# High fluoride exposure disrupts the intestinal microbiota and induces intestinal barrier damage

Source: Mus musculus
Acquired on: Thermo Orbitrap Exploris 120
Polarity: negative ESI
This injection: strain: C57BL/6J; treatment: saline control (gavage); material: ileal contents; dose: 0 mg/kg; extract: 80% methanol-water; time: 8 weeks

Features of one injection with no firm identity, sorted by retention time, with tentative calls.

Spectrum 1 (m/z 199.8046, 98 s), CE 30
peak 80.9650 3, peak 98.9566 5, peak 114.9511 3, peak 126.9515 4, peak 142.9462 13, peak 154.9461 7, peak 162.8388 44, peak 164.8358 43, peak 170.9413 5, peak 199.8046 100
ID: Reads as inorganic or metal-containing ion. Confidence 0.80.

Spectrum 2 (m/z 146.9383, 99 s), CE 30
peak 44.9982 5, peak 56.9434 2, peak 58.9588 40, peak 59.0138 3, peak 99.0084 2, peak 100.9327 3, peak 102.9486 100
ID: Probably not a sample metabolite as such: iron adduct ion, FeC2H3O4-. Confidence 0.97.

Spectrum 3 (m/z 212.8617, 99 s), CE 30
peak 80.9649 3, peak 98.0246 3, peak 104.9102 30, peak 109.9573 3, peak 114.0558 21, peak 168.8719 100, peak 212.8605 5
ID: Reads as inorganic or metal-containing ion. Confidence 0.80.

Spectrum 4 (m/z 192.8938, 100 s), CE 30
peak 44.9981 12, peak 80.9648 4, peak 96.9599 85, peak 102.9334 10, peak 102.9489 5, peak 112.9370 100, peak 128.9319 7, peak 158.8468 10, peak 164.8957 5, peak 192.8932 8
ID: Reads as inorganic or metal-containing ion. Confidence 0.80.

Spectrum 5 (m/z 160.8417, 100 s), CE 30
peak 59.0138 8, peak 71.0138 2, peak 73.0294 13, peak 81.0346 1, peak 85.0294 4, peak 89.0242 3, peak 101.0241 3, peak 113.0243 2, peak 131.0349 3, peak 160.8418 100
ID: Unassigned.

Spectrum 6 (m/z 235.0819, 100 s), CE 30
peak 57.0344 6 [C3H5O-], peak 75.0086 64 [C2H3O3-], peak 85.0294 39 [C4H5O2-], peak 95.0137 7 [C5H3O2-], peak 101.9408 63, peak 113.0243 22 [C5H5O3-], peak 145.9304 65, peak 146.9382 7, peak 217.0712 9 [C9H13O6- (loss of H2O)], peak 235.0819 100 [precursor]
ID: Ion C9H15O7-, likely [M-H]- of C9H16O7; structure open. Confidence 0.99.

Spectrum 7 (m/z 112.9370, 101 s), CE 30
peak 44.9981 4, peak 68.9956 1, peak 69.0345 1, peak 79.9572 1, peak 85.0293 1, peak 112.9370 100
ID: Unknown.

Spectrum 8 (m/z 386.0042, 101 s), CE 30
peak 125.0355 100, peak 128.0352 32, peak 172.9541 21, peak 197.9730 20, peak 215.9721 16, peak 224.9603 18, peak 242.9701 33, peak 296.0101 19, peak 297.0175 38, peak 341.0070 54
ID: Not annotated.
